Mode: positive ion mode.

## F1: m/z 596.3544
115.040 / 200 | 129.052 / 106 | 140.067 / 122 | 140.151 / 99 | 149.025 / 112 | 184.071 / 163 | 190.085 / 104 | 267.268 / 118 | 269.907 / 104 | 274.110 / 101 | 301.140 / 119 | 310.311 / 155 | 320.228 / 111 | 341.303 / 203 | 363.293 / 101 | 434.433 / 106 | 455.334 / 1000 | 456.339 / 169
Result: Composition C28H55NO10P+; not identified further. Likely class: Glycerophospholipids. A better scan would help confirm this. Confidence 0.91. Retention 423 s.
Assigned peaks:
- 115.040 = C5H7O3+
- 149.025 = C8H5O3+
- 190.085 = C11H12NO2+
- 267.268 = C18H35O+
- 310.311 = C20H40NO+
- 341.303 = C21H41O3+
- 455.334 = C26H47O6+ (loss of C2H8NO4P)

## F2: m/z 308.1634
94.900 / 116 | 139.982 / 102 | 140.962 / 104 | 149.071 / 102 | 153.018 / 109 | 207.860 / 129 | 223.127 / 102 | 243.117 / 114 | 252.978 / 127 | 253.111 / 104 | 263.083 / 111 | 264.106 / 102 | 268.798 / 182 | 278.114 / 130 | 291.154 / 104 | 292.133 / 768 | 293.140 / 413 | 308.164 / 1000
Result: Ion C20H22NO2+, likely [M+H]+ of C20H21NO2; structure open. Retention 454 s.

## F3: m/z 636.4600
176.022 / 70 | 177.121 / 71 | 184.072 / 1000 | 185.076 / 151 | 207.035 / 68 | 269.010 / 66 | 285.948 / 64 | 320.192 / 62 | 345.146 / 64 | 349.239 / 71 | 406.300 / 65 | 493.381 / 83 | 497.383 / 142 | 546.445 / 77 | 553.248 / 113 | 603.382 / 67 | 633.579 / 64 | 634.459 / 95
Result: Ion C33H67NO8P+, likely [M+H]+ of C33H66NO8P; structure open. Confidence 0.76. Retention 470 s.
Assigned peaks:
- 349.239 = C21H33O4+
- 493.381 = C30H54O3P+ (loss of C3H13NO5)

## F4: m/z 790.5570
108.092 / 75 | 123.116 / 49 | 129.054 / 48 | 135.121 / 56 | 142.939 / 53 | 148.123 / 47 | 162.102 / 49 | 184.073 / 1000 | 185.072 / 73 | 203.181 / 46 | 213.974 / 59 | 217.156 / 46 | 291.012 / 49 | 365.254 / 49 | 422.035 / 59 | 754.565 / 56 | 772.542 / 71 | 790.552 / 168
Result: Ion formula probably C42H81NO10P+. Confidence 0.79. Retention 552 s.
Assigned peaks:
- 123.116 = C9H15+
- 129.054 = C6H9O3+
- 203.181 = C15H23+
- 213.974 = C3H5NO8P+
- 217.156 = C15H21O+
- 365.254 = C18H37O7+
- 772.542 = C42H79NO9P+ (loss of H2O)
- 790.552 = C42H81NO10P+ precursor

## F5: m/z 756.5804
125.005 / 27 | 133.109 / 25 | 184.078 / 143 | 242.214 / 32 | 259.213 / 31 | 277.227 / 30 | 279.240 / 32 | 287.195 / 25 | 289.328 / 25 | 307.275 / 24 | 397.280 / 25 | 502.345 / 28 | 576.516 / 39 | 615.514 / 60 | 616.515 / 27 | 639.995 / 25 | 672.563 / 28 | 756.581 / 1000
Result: Ion formula probably C46H78NO7+. A better scan would help confirm this. Retention 629 s.

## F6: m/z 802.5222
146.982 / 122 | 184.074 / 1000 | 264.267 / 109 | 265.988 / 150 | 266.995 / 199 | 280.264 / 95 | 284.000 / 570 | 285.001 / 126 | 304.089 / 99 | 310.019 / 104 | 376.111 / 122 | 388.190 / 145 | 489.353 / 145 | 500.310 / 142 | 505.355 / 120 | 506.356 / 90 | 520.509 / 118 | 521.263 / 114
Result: Ion formula probably C42H77NO11P+. Confidence 0.59. Retention 651 s.
Assigned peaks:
- 264.267 = C18H34N+
- 265.988 = C3H9NO11P+
- 280.264 = C18H34NO+
- 505.355 = C30H49O6+
- 506.356 = C26H53NO6P+
- 520.509 = C34H66NO2+

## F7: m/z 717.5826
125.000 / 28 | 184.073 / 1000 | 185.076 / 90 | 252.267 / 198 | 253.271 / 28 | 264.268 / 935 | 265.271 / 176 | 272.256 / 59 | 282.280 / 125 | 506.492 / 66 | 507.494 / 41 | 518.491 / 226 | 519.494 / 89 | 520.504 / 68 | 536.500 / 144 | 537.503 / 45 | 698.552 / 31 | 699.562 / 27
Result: Ion formula probably C40H82N2O6P+. A better scan would help confirm this. Confidence 0.51. Retention 666 s.
Assigned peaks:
- 252.267 = C17H34N+
- 264.268 = C18H34N+
- 272.256 = C16H34NO2+
- 282.280 = C18H36NO+
- 506.492 = C33H64NO2+
- 507.494 = C37H63+
- 518.491 = C34H64NO2+ (loss of C6H18NO4P)

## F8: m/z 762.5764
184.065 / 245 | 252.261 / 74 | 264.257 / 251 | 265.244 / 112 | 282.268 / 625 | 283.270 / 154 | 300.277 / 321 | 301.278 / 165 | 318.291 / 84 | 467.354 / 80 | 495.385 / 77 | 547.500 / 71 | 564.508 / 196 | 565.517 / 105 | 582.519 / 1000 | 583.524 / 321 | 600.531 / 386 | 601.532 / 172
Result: Ion formula probably C45H81NO6P+. Another ion of the same compound would help confirm this. Confidence 0.58. Retention 683 s.

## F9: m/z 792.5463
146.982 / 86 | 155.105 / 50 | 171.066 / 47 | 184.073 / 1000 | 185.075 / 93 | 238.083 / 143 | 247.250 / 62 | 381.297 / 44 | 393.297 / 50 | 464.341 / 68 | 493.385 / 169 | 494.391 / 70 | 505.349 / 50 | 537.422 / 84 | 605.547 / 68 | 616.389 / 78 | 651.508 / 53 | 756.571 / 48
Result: Ion formula probably C45H79NO8P+. Retention 698 s.
Assigned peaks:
- 146.982 = C4H4O4P+
- 155.105 = C9H15O2+
- 171.066 = C8H11O4+
- 381.297 = C23H41O4+
- 393.297 = C24H41O4+
- 651.508 = C39H72O5P+ (loss of C6H7NO3)

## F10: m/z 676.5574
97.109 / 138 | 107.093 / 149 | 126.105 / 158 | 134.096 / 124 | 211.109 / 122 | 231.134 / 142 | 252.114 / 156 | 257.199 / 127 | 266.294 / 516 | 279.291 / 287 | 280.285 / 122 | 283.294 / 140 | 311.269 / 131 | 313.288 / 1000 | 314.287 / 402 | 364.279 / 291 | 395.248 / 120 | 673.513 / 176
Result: Ion formula probably C42H75O6+. The selected precursor is its M+1 isotope peak. Retention 776 s.

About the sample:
Organism or sample type: Homo sapiens
Acquired on: maXis
Study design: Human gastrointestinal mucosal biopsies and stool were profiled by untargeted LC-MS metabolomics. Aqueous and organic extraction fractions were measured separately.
Method: organic extract, maXis
Material: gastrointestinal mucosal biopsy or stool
Dataset: Human dataset
